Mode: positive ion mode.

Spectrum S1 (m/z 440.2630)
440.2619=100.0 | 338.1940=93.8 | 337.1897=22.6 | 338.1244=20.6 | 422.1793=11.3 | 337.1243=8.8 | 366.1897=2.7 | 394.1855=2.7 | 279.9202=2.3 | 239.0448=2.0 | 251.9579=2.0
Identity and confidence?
Ion formula probably C26H35N2O4+. The selected precursor is its M+1 isotope peak. tR 5.8 min.

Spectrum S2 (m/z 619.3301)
265.1334=100.0 <C17H17N2O+> | 325.1815=89.6 <C21H25O3+> | 324.1784=89.1 <C15H24N4O4+•> | 323.1752=86.8 <C20H23N2O2+> | 487.2339=21.7 <C28H31N4O4+ loss of C10H12> | 223.1228=20.0 <C15H15N2+> | 222.1152=18.3 <C15H14N2+•> | 158.0963=15.7 <C11H12N+> | 186.1277=11.0 <C13H16N+> | 159.1000=9.4 | 307.1802=8.2 <C20H23N2O+> | 187.1312=7.6 | 87.0445=4.3 <C4H7O2+> | 115.0391=4.2 <C5H7O3+> | 486.2312=4.2 | 485.2292=4.2 | 619.3292=3.7 <C38H43N4O4+ (precursor)> | 601.3176=3.2 | 97.0290=2.9 | 133.0495=2.8 | 188.1343=2.7 | 85.0288=2.1
What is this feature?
Ion formula probably C38H43N4O4+. tR 5.8 min.

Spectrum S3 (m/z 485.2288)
323.1752=100.0 <C20H23N2O2+ loss of C6H10O5> | 158.0964=17.1 <C11H12N+> | 186.1279=13.3 <C13H16N+> | 411.1893=8.2 | 485.2288=5.8 <C26H33N2O7+ (precursor)> | 166.0861=2.1
What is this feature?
Ion formula probably C26H33N2O7+. tR 5.8 min.

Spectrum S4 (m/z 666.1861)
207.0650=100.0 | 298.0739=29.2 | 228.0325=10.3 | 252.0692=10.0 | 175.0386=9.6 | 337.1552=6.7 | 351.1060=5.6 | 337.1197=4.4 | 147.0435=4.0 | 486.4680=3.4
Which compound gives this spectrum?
Candidate ion formulas, none certain: C30H36NO14S+, score 0.67. If C30H36NO14S+: main product ions: 298.0739 C13H16NO5S+, 252.0692 C12H14NO3S+, 228.0325 C9H10NO4S+, 207.0650 C11H11O4+, 175.0386 C10H7O3+. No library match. tR 5.9 min.

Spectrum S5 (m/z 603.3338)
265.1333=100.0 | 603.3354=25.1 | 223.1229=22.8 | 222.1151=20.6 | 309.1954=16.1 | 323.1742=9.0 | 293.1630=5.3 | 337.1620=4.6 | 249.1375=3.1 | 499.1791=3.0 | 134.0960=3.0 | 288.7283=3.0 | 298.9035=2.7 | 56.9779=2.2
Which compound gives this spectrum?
Candidate ion formulas, none certain: C25H51N2O14+, score 0.10. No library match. tR 6.0 min.

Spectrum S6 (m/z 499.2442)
397.1755=100.0 <C22H25N2O5+ loss of C5H10O2> | 499.2429=92.3 <C27H35N2O7+ (precursor)> | 337.1545=23.4 <C20H21N2O3+ loss of C7H14O4> | 365.1505=16.7 <C21H21N2O4+ loss of C6H14O3> | 425.1712=13.6 <C23H25N2O6+ loss of C4H10O> | 369.1797=4.3 <C21H25N2O4+ loss of C6H10O3> | 353.1490=2.9 | 382.9457=2.6 | 99.1317=2.5 | 232.0123=2.5 | 56.0513=2.0
Best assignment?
Likely formula C27H34N2O7 ([M+H]+, ion C27H35N2O7+). tR 6.3 min.

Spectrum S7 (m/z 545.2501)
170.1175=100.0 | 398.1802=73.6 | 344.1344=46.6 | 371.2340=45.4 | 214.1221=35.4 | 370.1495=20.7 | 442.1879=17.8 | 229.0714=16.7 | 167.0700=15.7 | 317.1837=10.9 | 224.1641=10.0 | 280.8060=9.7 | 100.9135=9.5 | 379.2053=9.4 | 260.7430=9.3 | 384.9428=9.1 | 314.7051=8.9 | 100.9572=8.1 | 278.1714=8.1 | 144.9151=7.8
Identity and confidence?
Candidate ion formulas, none certain: C28H37N2O9+, score 0.09. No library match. tR 6.5 min.

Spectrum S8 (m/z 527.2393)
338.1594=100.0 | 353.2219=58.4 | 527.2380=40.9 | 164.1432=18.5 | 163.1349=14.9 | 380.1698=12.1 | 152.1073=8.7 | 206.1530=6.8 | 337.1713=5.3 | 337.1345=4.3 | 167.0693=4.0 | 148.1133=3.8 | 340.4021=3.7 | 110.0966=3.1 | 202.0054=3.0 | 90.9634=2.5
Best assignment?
The ion is C24H41NaO9P+. This ion alone may not settle the call. tR 6.9 min.

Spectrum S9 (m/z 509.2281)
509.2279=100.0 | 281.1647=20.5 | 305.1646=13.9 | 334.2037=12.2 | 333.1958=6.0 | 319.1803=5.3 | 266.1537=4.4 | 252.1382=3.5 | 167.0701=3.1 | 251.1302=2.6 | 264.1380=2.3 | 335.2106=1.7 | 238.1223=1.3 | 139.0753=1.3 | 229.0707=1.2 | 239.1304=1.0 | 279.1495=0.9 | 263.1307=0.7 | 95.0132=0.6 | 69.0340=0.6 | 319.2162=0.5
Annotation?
Neutral losses: C6H8O6 to 333.1958. Candidate ion formulas, none certain: C28H33N2O7+, score 0.40. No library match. tR 7.3 min.

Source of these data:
Organism: Ochrosia elliptica
Mass spectrometer: Orbitrap Fusion
Material: leaf
Setting: botanical garden, adult live plants
Data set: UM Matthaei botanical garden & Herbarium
Tags: Plant peptides
